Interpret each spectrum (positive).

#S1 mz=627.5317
strong (>30%): 95.085 [C7H11+] 341.304 [C21H41O3+] 627.533 [C41H71O4+ (precursor)]
medium (5-30%): 91.054 [C7H7+] 93.070 [C7H9+] 97.101 [C7H13+] 105.070 [C8H9+] 107.085 [C8H11+] 109.101 [C8H13+] 111.117 [C8H15+] 117.069 [C9H9+] 119.085 [C9H11+] 121.101 [C9H13+] 123.116 [C9H15+] 131.085 [C10H11+] 133.101 [C10H13+] 145.101 [C11H13+] 147.116 [C11H15+] 157.101 [C12H13+] 161.132 [C12H17+] 203.179 [C15H23+] 395.315 [C24H43O4+]
Result: Ion formula probably C41H71O4+. Elutes at 50.5 min.

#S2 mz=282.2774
strong (>30%): 247.241 [C18H31+ loss of H2O + NH3] 265.252 [C18H33O+ loss of NH3] 282.278 [C18H36NO+ (precursor)]
medium (5-30%): 95.085 [C7H11+] 97.101 [C7H13+] 100.075 [C5H10NO+] 109.101 [C8H13+] 111.080 [C7H11O+] 111.117 [C8H15+] 114.091 [C6H12NO+] 121.101 [C9H13+] 123.117 [C9H15+] 125.096 [C8H13O+] 128.107 [C7H14NO+] 135.116 [C10H15+] 139.111 [C9H15O+] 142.122 [C8H16NO+] 149.132 [C11H17+] 156.138 [C9H18NO+] 163.148 177.163
weak (<5%): 170.153 [C10H20NO+]
Result: Tentatively the lipid FA 18:1 amide (C18H35NO, [M+H]+). Confidence 0.53. Elutes at 50.6 min.

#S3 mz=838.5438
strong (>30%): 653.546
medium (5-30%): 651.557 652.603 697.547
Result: Ion formula probably C46H79NO10P+. The selected precursor is its M+2 isotope peak. Confidence 0.59. Elutes at 50.7 min.

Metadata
Organism or sample type: Mus musculus
Mass spectrometer: LTQ Orbitrap Velos
Treatment: West Nile virus E218A mutant
Strain: C57BL/6J
Extract: MPLEx chloroform/methanol, lipid phase
Time: 1 days
Material: brain cortex
Method: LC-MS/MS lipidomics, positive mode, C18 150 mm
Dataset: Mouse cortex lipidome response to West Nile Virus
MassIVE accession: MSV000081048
